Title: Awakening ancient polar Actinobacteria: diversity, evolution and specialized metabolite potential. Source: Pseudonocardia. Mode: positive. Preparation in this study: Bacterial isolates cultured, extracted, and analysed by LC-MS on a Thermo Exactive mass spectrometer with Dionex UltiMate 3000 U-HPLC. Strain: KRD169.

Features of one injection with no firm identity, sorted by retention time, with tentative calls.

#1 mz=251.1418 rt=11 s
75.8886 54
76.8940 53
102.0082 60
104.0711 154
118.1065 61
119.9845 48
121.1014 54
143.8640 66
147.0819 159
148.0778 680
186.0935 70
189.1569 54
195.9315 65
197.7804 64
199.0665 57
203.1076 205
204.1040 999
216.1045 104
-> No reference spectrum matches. No formula scored well. Mass differences fit H2O + NH3 to 216.1045. By mass alone: 121.1014 C9H13+, 104.0711 C4H10NO2+.

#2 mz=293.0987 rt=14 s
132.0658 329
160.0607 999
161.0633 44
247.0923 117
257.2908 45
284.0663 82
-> Ion formula probably C10H17N2O8+. The call may need more than this one scan.
Possible structures for C10H16N2O8 [M+H]+ (probability): EDTA, O=C(O)CN(CCN(CC(=O)O)CC(=O)O)CC(=O)O (0.42); other (0.58)
Assigned peaks: 247.0923 C9H15N2O6+; 160.0607 C6H10NO4+; 132.0658 C5H10NO3+

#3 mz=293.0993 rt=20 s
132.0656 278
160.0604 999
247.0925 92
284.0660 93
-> Ion formula probably C10H17N2O8+. The call may need more than this one scan.
Possible structures for C10H16N2O8 [M+H]+ (probability): EDTA, O=C(O)CN(CCN(CC(=O)O)CC(=O)O)CC(=O)O (0.48); other (0.52)
Assigned peaks: 247.0925 C9H15N2O6+; 160.0604 C6H10NO4+; 132.0656 C5H10NO3+

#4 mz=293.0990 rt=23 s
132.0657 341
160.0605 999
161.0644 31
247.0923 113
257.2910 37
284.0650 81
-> Ion formula probably C10H17N2O8+. The call may need more than this one scan.
Possible structures for C10H16N2O8 [M+H]+ (probability): EDTA, O=C(O)CN(CCN(CC(=O)O)CC(=O)O)CC(=O)O (0.48); other (0.52)
Assigned peaks: 247.0923 C9H15N2O6+; 160.0605 C6H10NO4+; 132.0657 C5H10NO3+

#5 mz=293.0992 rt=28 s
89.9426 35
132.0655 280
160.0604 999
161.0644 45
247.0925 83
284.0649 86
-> Ion formula probably C10H17N2O8+. The call may need more than this one scan.
Possible structures for C10H16N2O8 [M+H]+ (probability): EDTA, O=C(O)CN(CCN(CC(=O)O)CC(=O)O)CC(=O)O (0.48); other (0.52)
Assigned peaks: 247.0925 C9H15N2O6+; 160.0604 C6H10NO4+; 132.0655 C5H10NO3+

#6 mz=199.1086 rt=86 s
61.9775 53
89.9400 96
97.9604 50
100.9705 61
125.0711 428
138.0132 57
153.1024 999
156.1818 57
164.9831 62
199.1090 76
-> C9H15N2O3+; most likely C9H14N2O3 as [M+H]+. No structure assigned.
Assigned peaks: 199.1090 precursor; 153.1024 C8H13N2O+; 125.0711 C6H9N2O+

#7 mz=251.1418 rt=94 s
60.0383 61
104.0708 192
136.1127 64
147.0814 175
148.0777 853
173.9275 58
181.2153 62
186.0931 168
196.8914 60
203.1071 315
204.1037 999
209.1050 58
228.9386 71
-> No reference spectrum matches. No formula scored well. By mass alone: 104.0708 C4H10NO2+.

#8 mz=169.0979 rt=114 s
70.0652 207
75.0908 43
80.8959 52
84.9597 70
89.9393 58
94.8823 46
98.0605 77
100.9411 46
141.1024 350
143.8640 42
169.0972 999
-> Tentatively Cyclo(-Ala-Pro), CC1N=C(O)C2CCCN2C1=O (C8H12N2O2, [M+H]+). Class: Carboxylic acids and derivatives. This scan alone may not settle the call.
Possible structures for C8H12N2O2 [M+H]+ (probability): Cyclo(-Ala-Pro), CC1N=C(O)C2CCCN2C1=O (0.62); CC1C(=O)NC(=O)C2CCCN12 (0.03); other (0.35)
Assigned peaks: 169.0972 precursor; 141.1024 C7H13N2O+; 98.0605 C5H8NO+; 70.0652 C4H8N+

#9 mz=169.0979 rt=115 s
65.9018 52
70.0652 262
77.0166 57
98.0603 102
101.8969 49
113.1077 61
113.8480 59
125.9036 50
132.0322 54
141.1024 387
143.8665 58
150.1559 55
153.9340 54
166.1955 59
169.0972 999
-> C8H13N2O2+; most likely C8H12N2O2 as [M+H]+. No structure assigned. This scan alone may not settle the call.
Possible structures for C8H12N2O2 [M+H]+ (probability): Cyclo(-Ala-Pro), CC1N=C(O)C2CCCN2C1=O (0.42); other (0.58)
Assigned peaks: 169.0972 precursor; 141.1024 C7H13N2O+; 113.1077 C6H13N2+; 98.0603 C5H8NO+; 70.0652 C4H8N+

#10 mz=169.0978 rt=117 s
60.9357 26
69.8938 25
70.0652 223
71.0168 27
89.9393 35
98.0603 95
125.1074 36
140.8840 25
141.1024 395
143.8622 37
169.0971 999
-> Tentatively Cyclo(-Ala-Pro), CC1N=C(O)C2CCCN2C1=O (C8H12N2O2, [M+H]+). Class: Carboxylic acids and derivatives.
Possible structures for C8H12N2O2 [M+H]+ (probability): Cyclo(-Ala-Pro), CC1N=C(O)C2CCCN2C1=O (0.66); CC1C(=O)NC(=O)C2CCCN12 (0.03); other (0.31)
Assigned peaks: 169.0971 precursor; 141.1024 C7H13N2O+; 125.1074 C7H13N2+; 98.0603 C5H8NO+; 70.0652 C4H8N+

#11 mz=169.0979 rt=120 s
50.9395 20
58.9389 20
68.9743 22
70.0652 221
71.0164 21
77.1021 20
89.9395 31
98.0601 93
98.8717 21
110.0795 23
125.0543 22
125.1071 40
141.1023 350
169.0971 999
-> Tentatively Cyclo(-Ala-Pro), CC1N=C(O)C2CCCN2C1=O (C8H12N2O2, [M+H]+). Class: Carboxylic acids and derivatives.
Possible structures for C8H12N2O2 [M+H]+ (probability): Cyclo(-Ala-Pro), CC1N=C(O)C2CCCN2C1=O (0.65); CC1C(=O)NC(=O)C2CCCN12 (0.03); other (0.32)
Assigned peaks: 169.0971 precursor; 141.1023 C7H13N2O+; 125.1071 C7H13N2+; 98.0601 C5H8NO+; 70.0652 C4H8N+

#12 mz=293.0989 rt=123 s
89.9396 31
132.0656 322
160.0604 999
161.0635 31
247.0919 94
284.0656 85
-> Likely EDTA, O=C(O)CN(CCN(CC(=O)O)CC(=O)O)CC(=O)O or a close isomer (C10H16N2O8, [M+H]+). Class: Carboxylic acids and derivatives.
Possible structures for C10H16N2O8 [M+H]+ (probability): EDTA, O=C(O)CN(CCN(CC(=O)O)CC(=O)O)CC(=O)O (0.46); other (0.54)
Assigned peaks: 160.0604 C6H10NO4+; 132.0656 C5H10NO3+

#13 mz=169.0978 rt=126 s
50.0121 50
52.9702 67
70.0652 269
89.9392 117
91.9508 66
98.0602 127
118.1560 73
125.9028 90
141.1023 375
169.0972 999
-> Tentatively Cyclo(-Ala-Pro), CC1N=C(O)C2CCCN2C1=O (C8H12N2O2, [M+H]+). Class: Carboxylic acids and derivatives. This scan alone may not settle the call.
Possible structures for C8H12N2O2 [M+H]+ (probability): Cyclo(-Ala-Pro), CC1N=C(O)C2CCCN2C1=O (0.62); CC1C(=O)NC(=O)C2CCCN12 (0.03); other (0.35)
Assigned peaks: 169.0972 precursor; 141.1023 C7H13N2O+; 98.0602 C5H8NO+; 70.0652 C4H8N+

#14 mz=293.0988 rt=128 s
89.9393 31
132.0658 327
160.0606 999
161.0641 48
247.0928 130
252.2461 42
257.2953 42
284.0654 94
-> Ion formula probably C10H17N2O8+. The call may need more than this one scan.
Possible structures for C10H16N2O8 [M+H]+ (probability): EDTA, O=C(O)CN(CCN(CC(=O)O)CC(=O)O)CC(=O)O (0.42); other (0.58)
Assigned peaks: 247.0928 C9H15N2O6+; 160.0606 C6H10NO4+; 132.0658 C5H10NO3+

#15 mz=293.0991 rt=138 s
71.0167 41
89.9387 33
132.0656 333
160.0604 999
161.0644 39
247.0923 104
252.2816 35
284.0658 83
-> Likely EDTA, O=C(O)CN(CCN(CC(=O)O)CC(=O)O)CC(=O)O or a close isomer (C10H16N2O8, [M+H]+). Class: Carboxylic acids and derivatives.
Possible structures for C10H16N2O8 [M+H]+ (probability): EDTA, O=C(O)CN(CCN(CC(=O)O)CC(=O)O)CC(=O)O (0.46); other (0.54)
Assigned peaks: 247.0923 C9H15N2O6+; 160.0604 C6H10NO4+; 132.0656 C5H10NO3+

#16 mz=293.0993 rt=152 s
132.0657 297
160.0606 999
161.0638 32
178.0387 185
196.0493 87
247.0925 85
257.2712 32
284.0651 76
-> Ion formula probably C10H17N2O8+. The call may need more than this one scan.
Possible structures for C10H16N2O8 [M+H]+ (probability): EDTA, O=C(O)CN(CCN(CC(=O)O)CC(=O)O)CC(=O)O (0.42); other (0.58)
Assigned peaks: 247.0925 C9H15N2O6+; 160.0606 C6H10NO4+; 132.0657 C5H10NO3+
